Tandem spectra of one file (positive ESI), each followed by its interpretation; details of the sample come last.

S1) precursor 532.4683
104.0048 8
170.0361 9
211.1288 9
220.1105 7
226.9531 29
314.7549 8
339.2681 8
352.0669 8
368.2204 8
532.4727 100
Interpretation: The ion is C32H63NNaO3+. This ion alone may not settle the call. Eluted at 9.8 min.

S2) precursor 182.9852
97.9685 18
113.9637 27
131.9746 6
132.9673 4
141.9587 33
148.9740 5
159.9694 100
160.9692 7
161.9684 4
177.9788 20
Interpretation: Reads as inorganic or metal-containing ion. Confidence 0.80. Eluted at 10.0 min.

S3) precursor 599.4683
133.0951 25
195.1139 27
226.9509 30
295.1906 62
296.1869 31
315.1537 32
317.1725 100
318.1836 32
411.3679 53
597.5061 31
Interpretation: Tentative composition C38H63O5+. This scan alone may not settle the call. Much of the strong signal is not assigned to this ion. Eluted at 9.7 min.

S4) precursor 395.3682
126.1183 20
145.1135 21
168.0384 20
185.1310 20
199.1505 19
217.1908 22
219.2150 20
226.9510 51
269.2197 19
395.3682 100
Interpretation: Formula: undetermined. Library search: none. Eluted at 9.8 min.

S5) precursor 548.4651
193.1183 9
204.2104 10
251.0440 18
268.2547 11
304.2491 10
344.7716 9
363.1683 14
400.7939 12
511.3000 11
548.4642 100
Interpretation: The ion is C32H63NNaO4+. This ion alone may not settle the call. Eluted at 9.4 min.

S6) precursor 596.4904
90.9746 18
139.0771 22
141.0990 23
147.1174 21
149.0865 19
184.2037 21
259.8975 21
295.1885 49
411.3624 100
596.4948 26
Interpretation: Fragments with one fitting formula: 147.1174 C11H15+. Formula: undetermined. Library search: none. Eluted at 9.6 min.

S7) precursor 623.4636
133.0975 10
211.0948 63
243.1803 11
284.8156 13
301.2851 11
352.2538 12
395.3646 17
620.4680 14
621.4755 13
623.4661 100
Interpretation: Tentative composition C38H64NaO5+. This ion alone may not settle the call. Eluted at 9.8 min.

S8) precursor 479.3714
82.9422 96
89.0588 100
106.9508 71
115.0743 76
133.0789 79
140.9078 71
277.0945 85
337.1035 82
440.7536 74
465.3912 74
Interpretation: Tentative composition C29H51O5+. Much of the strong signal is not assigned to this ion. Eluted at 9.5 min.

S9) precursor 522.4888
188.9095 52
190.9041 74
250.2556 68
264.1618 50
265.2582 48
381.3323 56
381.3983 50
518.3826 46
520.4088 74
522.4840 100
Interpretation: The ion is C33H64NO3+. This ion alone may not settle the call. Much of the strong signal is not assigned to this ion. Eluted at 9.7 min.

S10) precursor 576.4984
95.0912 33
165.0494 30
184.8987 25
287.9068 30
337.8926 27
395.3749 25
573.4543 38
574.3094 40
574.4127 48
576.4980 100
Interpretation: Tentative composition C34H67NNaO4+. This ion alone may not settle the call. Much of the strong signal is not assigned to this ion. Eluted at 9.7 min.

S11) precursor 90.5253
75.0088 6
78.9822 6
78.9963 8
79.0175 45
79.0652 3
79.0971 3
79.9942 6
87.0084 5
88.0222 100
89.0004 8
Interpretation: Formula: undetermined. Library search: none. Eluted at 10.0 min.

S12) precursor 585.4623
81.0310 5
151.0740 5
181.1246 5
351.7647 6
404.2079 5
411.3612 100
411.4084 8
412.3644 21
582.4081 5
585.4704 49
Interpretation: Tentative composition C36H61N2O4+. Confidence 0.54. Eluted at 9.4 min.
Fragment ions: m/z 411.3612 C29H47O+ (loss of C7H14N2O3); m/z 151.0740 C9H11O2+

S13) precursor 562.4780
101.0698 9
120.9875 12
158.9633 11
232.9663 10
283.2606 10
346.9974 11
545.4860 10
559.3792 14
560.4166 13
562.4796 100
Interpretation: The ion is C33H65NNaO4+. This ion alone may not settle the call. Eluted at 9.7 min.

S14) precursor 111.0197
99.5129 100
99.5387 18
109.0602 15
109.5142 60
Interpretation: Tentative composition C2H8O3P+. This scan alone may not settle the call. Much of the strong signal is not assigned to this ion. Eluted at 9.4 min.

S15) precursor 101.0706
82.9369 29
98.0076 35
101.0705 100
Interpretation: Tentative composition C4H9N2O+. Eluted at 9.9 min.

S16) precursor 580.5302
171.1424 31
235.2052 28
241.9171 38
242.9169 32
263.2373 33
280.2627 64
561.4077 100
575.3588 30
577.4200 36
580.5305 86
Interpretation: Tentative composition C36H70NO4+. Much of the strong signal is not assigned to this ion. Eluted at 9.6 min.

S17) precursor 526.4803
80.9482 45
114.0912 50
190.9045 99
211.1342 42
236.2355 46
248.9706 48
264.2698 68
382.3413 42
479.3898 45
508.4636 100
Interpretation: The ion is C32H64NO4+. This scan alone may not settle the call. Much of the strong signal is not assigned to this ion. Eluted at 9.4 min.

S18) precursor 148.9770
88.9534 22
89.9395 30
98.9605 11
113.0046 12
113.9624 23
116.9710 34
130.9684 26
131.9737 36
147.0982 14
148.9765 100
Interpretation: Reads as inorganic or metal-containing ion. This scan alone may not settle the call. Confidence 0.77. Eluted at 10.0 min.

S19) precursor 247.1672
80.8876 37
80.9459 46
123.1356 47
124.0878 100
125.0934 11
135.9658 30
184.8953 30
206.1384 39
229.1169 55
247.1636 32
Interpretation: Tentative composition C12H19N6+. This scan alone may not settle the call. Eluted at 9.5 min.

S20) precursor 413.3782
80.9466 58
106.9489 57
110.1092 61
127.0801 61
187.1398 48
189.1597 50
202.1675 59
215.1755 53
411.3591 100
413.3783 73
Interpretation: Tentative composition C29H49O+. Much of the strong signal is not assigned to this ion. Eluted at 9.4 min.

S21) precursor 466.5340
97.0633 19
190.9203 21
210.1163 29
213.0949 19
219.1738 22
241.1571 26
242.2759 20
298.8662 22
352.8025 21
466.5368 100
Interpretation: Tentative composition C32H68N+. Much of the strong signal is not assigned to this ion. Eluted at 9.8 min.

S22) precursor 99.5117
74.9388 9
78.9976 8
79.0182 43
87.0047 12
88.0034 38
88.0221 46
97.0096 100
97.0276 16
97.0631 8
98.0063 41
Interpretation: Formula: undetermined. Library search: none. Eluted at 10.0 min.

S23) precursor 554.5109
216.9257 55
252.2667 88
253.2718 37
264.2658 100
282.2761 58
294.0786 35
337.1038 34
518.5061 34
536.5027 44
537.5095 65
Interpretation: Tentative composition C34H68NO4+. This scan alone may not settle the call. Much of the strong signal is not assigned to this ion. Eluted at 9.7 min.

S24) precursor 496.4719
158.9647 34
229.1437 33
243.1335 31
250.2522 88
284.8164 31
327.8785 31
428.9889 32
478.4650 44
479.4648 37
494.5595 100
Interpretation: Tentative composition C31H62NO3+. Much of the strong signal is not assigned to this ion. Eluted at 9.5 min.

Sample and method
Source given for the study: Homo sapiens
Instrument: maXis
Preparation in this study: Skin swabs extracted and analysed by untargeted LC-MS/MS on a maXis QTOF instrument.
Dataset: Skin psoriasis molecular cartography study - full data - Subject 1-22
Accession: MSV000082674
